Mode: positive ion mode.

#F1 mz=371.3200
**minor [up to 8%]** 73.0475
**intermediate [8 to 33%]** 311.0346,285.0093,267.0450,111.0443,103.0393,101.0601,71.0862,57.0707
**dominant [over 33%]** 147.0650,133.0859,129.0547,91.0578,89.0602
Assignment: Fragments with one fitting formula: 129.0547 C6H9O3+, 111.0443 C6H7O2+, 103.0393 C4H7O3+, 101.0601 C5H9O2+, 89.0602 C4H9O2+, 71.0862 C5H11+. Formula: undetermined. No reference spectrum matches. Observed at 9.2 min.

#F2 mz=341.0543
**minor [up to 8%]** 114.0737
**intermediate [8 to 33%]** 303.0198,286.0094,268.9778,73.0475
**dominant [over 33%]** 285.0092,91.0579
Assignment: Formula candidates: C12H13N4O6S+, score 0.16. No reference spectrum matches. Observed at 9.3 min.

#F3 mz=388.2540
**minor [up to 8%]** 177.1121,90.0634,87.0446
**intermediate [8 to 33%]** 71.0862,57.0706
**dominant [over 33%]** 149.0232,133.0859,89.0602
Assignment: Likely Octaethylene glycol, OCCOCCOCCOCCOCCOCCOCCOCCO or a close isomer (C16H34O9, [M+NH4]+). (p = 0.89). Observed at 9.2 min.
Structure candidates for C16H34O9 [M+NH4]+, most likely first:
  Octaethylene glycol, OCCOCCOCCOCCOCCOCCOCCOCCO (0.34)
  something else (0.66)
Assigned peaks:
  149.0232 C8H5O3+
  133.0859 C6H13O3+
  89.0602 C4H9O2+
  71.0862 C5H11+
  57.0706 C4H9+

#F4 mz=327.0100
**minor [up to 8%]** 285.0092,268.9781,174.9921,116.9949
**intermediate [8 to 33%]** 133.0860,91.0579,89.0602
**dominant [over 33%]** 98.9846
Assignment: Fragments with one fitting formula: 89.0602 C4H9O2+. Formula: undetermined. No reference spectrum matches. Observed at 9.3 min.

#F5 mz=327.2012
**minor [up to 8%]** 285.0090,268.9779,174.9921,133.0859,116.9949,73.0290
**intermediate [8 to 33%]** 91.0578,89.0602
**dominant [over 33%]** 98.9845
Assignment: Tentative composition C14H31O8+. This spectrum alone may not be enough to confirm it. Some main peaks are unassigned, so the spectrum may be mixed. Observed at 9.3 min.

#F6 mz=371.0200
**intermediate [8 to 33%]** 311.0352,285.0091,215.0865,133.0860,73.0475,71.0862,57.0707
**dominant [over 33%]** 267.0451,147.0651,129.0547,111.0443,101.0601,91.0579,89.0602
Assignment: Fragments with one fitting formula: 133.0860 C6H13O3+, 129.0547 C6H9O3+, 111.0443 C6H7O2+, 101.0601 C5H9O2+, 89.0602 C4H9O2+, 71.0862 C5H11+. Formula: undetermined. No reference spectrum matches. Observed at 9.3 min.

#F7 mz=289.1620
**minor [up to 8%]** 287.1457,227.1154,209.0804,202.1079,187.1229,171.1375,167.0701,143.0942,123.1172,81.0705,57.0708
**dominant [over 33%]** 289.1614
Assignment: Fragments with one fitting formula: 123.1172 C9H15+, 81.0705 C6H9+. Formula: undetermined. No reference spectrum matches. Observed at 9.3 min.

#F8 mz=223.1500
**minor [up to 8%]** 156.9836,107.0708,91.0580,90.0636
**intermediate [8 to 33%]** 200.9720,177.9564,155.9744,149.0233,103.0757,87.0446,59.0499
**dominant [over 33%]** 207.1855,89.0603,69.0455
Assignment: Fragments with one fitting formula: 89.0603 C4H9O2+. Formula: undetermined. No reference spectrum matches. Observed at 9.3 min.

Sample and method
Organism or sample type: Theonella swinhoei
Mass spectrometer: Q Exactive
Preparation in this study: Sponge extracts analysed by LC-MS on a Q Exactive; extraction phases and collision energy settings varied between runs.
Data set: Theonella swinhoei (white chemotype)
Repository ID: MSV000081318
